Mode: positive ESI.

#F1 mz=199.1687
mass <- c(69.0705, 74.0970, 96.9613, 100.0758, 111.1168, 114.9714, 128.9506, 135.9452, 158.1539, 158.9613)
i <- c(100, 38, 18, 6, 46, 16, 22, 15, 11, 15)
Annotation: Likely formula C12H22O2 ([M+H]+, ion C12H23O2+). Confidence 0.88. Observed at 9.3 min.
Annotated peaks: 69.0705 = C5H9+; 111.1168 = C8H15+

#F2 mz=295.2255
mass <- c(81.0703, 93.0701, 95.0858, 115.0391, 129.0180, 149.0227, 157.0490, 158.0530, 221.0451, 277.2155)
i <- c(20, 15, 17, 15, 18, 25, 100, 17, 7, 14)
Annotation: Ion formula probably C18H31O3+. Some main peaks are unassigned, so the spectrum may be mixed. Observed at 9.3 min.

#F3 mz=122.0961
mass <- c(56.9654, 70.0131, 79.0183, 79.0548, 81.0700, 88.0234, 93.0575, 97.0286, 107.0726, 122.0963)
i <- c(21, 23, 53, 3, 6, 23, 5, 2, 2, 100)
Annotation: The ion is C8H12N+. A better scan would help confirm this. Some main peaks are unassigned, so the spectrum may be mixed. Observed at 9.2 min.

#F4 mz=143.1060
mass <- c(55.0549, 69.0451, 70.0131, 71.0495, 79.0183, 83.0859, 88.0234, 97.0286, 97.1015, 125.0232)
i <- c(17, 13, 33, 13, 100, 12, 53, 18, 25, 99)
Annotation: Likely formula C8H14O2 ([M+H]+, ion C8H15O2+). Some main peaks are unassigned, so the spectrum may be mixed. Observed at 9.3 min.

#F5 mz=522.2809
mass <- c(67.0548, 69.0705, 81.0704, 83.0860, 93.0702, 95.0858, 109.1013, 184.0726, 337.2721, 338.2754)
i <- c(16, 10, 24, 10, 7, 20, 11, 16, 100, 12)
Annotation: Tentatively the lipid LPS 18:2 (C24H44NO9P, [M+H]+). Confidence 0.52. Observed at 9.3 min.
Annotated peaks: 67.0548 = C5H7+; 69.0705 = C5H9+; 81.0704 = C6H9+; 83.0860 = C6H11+; 93.0702 = C7H9+; 95.0858 = C7H11+; 109.1013 = C8H13+; 184.0726 = C5H15NO4P+; 337.2721 = C21H37O3+

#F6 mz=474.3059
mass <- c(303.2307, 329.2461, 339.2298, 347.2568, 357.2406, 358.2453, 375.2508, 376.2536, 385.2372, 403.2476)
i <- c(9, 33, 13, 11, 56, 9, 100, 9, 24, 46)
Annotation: Unknown. Observed at 9.3 min.

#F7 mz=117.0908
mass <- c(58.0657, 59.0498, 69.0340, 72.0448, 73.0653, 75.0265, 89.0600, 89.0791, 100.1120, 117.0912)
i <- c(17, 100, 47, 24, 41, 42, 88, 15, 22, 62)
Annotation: Ion formula probably C6H13O2+. May be an in-source fragment. Confidence 0.76. Observed at 9.2 min.
Annotated peaks: 59.0498 = C3H7O+; 69.0340 = C4H5O+; 73.0653 = C4H9O+; 89.0600 = C4H9O2+; 117.0912 = precursor

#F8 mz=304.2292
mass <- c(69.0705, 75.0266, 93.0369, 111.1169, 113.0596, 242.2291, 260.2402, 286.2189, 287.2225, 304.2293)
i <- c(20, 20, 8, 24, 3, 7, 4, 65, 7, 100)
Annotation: Mass differences fit H2O to 286.2189. Small ions: 111.1169 C8H15+, 69.0705 C5H9+. Ranked ion formulas (unconfirmed): C16H34NO2S+ 0.50. Observed at 9.3 min.

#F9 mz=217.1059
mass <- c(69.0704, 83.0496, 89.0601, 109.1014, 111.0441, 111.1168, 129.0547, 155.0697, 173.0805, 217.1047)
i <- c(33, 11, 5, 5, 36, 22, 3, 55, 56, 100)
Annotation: Ranked ion formulas (unconfirmed): C10H17O5+ 0.85. The first would be C10H16O5 as [M+H]+. If C10H17O5+: assigned ions: 173.0805 C8H13O4+, 155.0697 C8H11O3+, 129.0547 C6H9O3+, 111.1168 C8H15+, 111.0441 C6H7O2+, 109.1014 C8H13+, 89.0601 C4H9O2+, 83.0496 C5H7O+, 69.0704 C5H9+. Observed at 9.2 min.

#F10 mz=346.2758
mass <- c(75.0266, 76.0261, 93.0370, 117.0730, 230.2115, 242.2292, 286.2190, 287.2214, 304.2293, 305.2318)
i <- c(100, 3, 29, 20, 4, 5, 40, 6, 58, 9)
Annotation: Mass differences fit C3H6 to 304.2293. Ranked ion formulas (unconfirmed): C19H40NO2S+ 0.41. Observed at 9.3 min.

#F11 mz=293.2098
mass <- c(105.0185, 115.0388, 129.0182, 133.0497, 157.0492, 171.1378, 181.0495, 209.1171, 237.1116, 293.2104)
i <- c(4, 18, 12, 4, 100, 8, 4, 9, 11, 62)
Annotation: The ion is C18H29O3+. A better scan would help confirm this. Some main peaks are unassigned, so the spectrum may be mixed. Observed at 9.4 min.

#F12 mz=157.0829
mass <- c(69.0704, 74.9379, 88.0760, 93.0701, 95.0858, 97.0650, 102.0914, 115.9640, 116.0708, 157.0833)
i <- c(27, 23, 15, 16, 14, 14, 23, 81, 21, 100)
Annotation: Ion formula probably C6H14NaO3+. Another ion of the same compound would help confirm this. Some main peaks are unassigned, so the spectrum may be mixed. Observed at 9.3 min.

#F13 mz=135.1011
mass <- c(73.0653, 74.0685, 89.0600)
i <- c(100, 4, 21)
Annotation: [M+H]+ of C6H14O3, probably 2-(2-Ethoxyethoxy)ethanol, CCOCCOCCO. Class: Organooxygen compounds. Confidence 0.80. Observed at 9.3 min.
Ranked candidates for C6H14O3 [M+H]+: 2-(2-Ethoxyethoxy)ethanol, CCOCCOCCO 0.80; not listed 0.20
Annotated peaks: 73.0653 = C4H9O+ from *CCOCC; 89.0600 = C4H9O2+

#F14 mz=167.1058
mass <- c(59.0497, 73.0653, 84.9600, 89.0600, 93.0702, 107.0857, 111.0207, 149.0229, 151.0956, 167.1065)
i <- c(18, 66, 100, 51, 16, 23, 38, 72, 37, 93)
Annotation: Ion formula probably C10H15O2+. Observed at 9.3 min.

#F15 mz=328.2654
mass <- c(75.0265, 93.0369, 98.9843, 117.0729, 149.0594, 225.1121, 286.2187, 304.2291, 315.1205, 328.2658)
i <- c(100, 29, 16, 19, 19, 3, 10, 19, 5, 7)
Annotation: Ranked ion formulas (unconfirmed): C19H38NOS+ 0.15. Observed at 9.3 min.

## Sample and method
Listed for the study as a whole: Bacteria, Fungi
Acquired on: Q Exactive Plus
Sample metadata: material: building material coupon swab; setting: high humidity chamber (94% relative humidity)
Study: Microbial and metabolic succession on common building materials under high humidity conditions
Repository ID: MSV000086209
